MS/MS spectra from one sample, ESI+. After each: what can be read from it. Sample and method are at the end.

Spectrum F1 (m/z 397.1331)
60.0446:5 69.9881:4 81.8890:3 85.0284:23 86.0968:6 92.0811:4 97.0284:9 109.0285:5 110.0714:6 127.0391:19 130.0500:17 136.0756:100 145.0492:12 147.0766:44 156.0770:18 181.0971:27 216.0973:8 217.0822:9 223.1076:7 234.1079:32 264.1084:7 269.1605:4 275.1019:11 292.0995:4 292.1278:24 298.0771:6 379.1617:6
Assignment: Fragments with one fitting formula: 147.0766 C5H11N2O3+, 136.0756 C8H10NO+, 85.0284 C4H5O2+. No confident formula. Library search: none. Elutes at 6.5 min.

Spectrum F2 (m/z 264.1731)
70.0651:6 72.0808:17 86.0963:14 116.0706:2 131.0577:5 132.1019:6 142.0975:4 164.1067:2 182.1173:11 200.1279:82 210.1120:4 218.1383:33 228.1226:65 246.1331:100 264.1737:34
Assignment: Fragments with one fitting formula: 86.0963 C5H12N+, 72.0808 C4H10N+, 70.0651 C4H8N+. No confident formula. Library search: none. Elutes at 6.5 min.

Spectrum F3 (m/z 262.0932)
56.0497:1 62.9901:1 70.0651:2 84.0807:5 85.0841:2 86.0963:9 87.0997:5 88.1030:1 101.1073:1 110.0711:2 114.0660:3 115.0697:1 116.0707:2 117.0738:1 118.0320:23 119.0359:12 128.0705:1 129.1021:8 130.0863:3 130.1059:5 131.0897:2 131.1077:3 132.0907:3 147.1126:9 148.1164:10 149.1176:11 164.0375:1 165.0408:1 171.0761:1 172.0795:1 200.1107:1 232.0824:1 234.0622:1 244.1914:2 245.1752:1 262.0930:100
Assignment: Fragments with one fitting formula: 147.1126 C6H15N2O2+, 129.1021 C6H13N2O+, 86.0963 C5H12N+. No confident formula. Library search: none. Elutes at 6.5 min.

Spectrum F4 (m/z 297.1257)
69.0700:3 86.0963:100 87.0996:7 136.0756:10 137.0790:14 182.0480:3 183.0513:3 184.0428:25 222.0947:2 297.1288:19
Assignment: Candidate ion formulas, none certain: C14H21N2O3S+ (65% of fragment height). If right, neutral C14H20N2O3S, [M+H]+. Under C14H21N2O3S+: main product ions: 184.0428 C8H10NO2S+, 136.0756 C8H10NO+, 86.0963 C5H12N+. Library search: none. Elutes at 6.5 min.

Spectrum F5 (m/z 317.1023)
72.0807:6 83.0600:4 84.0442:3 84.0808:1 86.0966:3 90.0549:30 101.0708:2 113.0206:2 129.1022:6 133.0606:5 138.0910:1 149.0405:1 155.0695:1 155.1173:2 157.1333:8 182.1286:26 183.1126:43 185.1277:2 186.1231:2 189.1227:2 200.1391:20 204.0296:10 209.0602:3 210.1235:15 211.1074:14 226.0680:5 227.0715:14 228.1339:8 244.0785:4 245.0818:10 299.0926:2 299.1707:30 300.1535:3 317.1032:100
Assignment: Fragments with one fitting formula: 157.1333 C8H17N2O+, 90.0549 C3H8NO2+, 72.0807 C4H10N+. No confident formula. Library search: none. Elutes at 6.5 min.

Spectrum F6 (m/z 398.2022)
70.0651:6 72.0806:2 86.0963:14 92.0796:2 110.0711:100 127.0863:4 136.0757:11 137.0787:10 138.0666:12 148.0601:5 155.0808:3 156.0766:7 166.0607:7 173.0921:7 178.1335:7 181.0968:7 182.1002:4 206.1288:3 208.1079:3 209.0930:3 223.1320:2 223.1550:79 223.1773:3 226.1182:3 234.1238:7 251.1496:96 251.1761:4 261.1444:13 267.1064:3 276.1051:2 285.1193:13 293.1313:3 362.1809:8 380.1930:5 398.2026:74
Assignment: Main product ions: 251.1496 C12H19N4O2+, 110.0711 C5H8N3+. C17H28N5O6+; most likely C17H27N5O6 as [M+H]+. No structure assigned. Estimated probability 0.71. Elutes at 6.6 min.

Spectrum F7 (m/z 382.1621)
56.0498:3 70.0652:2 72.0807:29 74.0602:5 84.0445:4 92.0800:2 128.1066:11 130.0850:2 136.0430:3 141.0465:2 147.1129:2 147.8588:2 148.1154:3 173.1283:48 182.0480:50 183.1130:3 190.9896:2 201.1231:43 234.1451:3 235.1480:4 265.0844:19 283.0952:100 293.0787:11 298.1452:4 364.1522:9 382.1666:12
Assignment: Fragments with one fitting formula: 173.1283 C8H17N2O2+, 128.1066 C7H14NO+, 72.0807 C4H10N+. Candidate ion formulas, none certain: C14H28N3O7S+ (95% of fragment height). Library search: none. Elutes at 6.6 min.

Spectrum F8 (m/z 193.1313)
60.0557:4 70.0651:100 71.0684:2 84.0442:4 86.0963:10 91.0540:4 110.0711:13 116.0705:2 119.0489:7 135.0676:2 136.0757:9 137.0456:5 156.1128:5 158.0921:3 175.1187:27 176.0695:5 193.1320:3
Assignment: Fragments with one fitting formula: 86.0963 C5H12N+, 70.0651 C4H8N+. No confident formula. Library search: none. Elutes at 6.6 min.

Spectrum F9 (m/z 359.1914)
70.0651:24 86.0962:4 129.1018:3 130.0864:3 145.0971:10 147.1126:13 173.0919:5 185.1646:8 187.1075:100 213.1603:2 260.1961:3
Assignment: Fragment formulas: 187.1075 C8H15N2O3+, 185.1646 C10H21N2O+, 173.0919 C7H13N2O3+, 147.1126 C6H15N2O2+, 145.0971 C6H13N2O2+, 70.0651 C4H8N+. Tentative composition C15H27N4O6+. Estimated probability 0.80. Elutes at 6.6 min.
Candidates for C15H26N4O6 [M+H]+, with the chance of each: Ala-Thr-Ala-Pro, CC(N)C(=O)NC(C(=O)NC(C)C(=O)N1CCCC1C(=O)O)C(C)O (0.08); CC(NC(=O)C1CCCN1C(=O)C(C)NC(=O)C(N)C(C)O)C(=O)O (in silico) (0.07); CC(N)C(=O)NC(C(=O)N1CCCC1C(=O)NC(C)C(=O)O)C(C)O (in silico) (0.06); something else (0.79)

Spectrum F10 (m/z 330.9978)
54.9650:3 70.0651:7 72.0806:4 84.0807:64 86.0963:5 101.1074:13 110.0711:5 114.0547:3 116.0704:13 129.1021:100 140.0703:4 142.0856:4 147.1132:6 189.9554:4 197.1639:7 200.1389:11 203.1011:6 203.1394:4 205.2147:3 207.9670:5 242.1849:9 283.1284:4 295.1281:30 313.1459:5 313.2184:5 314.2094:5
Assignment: Fragments with one fitting formula: 129.1021 C6H13N2O+, 116.0704 C5H10NO2+, 84.0807 C5H10N+. No confident formula. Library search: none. Elutes at 6.6 min.

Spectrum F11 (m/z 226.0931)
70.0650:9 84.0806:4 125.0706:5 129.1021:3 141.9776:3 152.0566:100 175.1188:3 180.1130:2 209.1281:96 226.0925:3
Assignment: Fragments: 152.0566 C5H6N5O+, 70.0650 C4H8N+. [M+H]+ of C8H11N5O3; a weak lead is Acyclovir, Nc1nc(O)c2ncn(COCCO)c2n1 or something close to it. Likely class: Imidazopyrimidines. Estimated probability 0.60. Elutes at 6.6 min.
Candidates for C8H11N5O3 [M+H]+, with the chance of each: Acyclovir, Nc1nc(O)c2ncn(COCCO)c2n1 (0.39); 6-amino-9-(2-hydroxyethoxymethyl)-7H-purin-8-one, Nc1ncnc2c1[nH]c(=O)n2COCCO (0.04); 2-amino-7-(2-hydroxyethoxymethyl)-1H-purin-6-one, Nc1nc2ncn(COCCO)c2c(=O)[nH]1 (0.03); something else (0.54)

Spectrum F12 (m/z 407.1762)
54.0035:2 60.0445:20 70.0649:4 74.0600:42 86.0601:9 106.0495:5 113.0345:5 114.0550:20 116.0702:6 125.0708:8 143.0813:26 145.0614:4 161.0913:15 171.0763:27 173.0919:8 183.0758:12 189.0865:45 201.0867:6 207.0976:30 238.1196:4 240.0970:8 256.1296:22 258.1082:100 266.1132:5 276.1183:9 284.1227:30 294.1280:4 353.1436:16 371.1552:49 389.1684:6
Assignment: Mass differences fit 2 H2O to 371.1552. Main product ions: 371.1552 C15H23N4O7+, 258.1082 C10H16N3O5+, 189.0865 C7H13N2O4+, 74.0600 C3H8NO+. Tentative composition C15H27N4O9+. Estimated probability 0.85. Elutes at 6.6 min.

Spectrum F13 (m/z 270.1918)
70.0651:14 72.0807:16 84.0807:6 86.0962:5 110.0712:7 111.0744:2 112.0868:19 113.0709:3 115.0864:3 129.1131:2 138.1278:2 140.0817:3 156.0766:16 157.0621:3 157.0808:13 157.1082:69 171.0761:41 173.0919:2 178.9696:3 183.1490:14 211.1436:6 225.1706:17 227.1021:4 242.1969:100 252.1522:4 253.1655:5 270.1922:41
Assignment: Mass differences fit CO to 242.1969, CH3NO to 225.1706. Tentative composition C12H24N5O2+. Likely class: Carboxylic acids and derivatives. Estimated probability 0.83. Elutes at 6.6 min.

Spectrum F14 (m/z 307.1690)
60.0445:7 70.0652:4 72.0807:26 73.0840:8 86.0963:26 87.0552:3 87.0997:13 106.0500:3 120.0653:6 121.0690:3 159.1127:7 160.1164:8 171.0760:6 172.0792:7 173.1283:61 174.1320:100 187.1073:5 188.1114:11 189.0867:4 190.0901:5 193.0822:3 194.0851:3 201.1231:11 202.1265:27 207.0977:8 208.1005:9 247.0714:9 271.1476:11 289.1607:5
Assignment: Mass differences fit 2 H2O to 271.1476. Fragments with one fitting formula: 173.1283 C8H17N2O2+, 86.0963 C5H12N+, 72.0807 C4H10N+. No confident formula. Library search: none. Elutes at 6.6 min.

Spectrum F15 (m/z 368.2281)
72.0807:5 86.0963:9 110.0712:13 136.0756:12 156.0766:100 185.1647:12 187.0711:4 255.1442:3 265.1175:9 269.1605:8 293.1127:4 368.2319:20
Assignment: Fragments: 265.1175 C13H17N2O4+, 185.1647 C10H21N2O+, 156.0766 C6H10N3O2+, 136.0756 C8H10NO+, 110.0712 C5H8N3+, 86.0963 C5H12N+. C17H30N5O4+; most likely C17H29N5O4 as [M+H]+. No structure assigned. Likely class: Polypeptides. Estimated probability 0.93. Elutes at 6.6 min.
Candidates for C17H29N5O4 [M+H]+, with the chance of each: CCC(C)C(N)C(=O)NC(C(=O)NC(Cc1cnc[nH]1)C(=O)O)C(C)C (0.30); CC(C)CC(N)C(=O)NC(C(=O)NC(Cc1cnc[nH]1)C(=O)O)C(C)C (0.03); something else (0.67)

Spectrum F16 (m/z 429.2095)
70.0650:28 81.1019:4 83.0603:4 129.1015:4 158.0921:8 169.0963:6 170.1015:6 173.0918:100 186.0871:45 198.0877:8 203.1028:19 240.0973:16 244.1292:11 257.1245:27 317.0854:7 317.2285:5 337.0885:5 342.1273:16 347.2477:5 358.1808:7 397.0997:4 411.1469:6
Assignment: Fragments with one fitting formula: 173.0918 C7H13N2O3+, 158.0921 C6H12N3O2+, 70.0650 C4H8N+. No confident formula. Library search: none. Elutes at 6.6 min.

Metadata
Source: Homo sapiens
Material: vaginal fluid
Method: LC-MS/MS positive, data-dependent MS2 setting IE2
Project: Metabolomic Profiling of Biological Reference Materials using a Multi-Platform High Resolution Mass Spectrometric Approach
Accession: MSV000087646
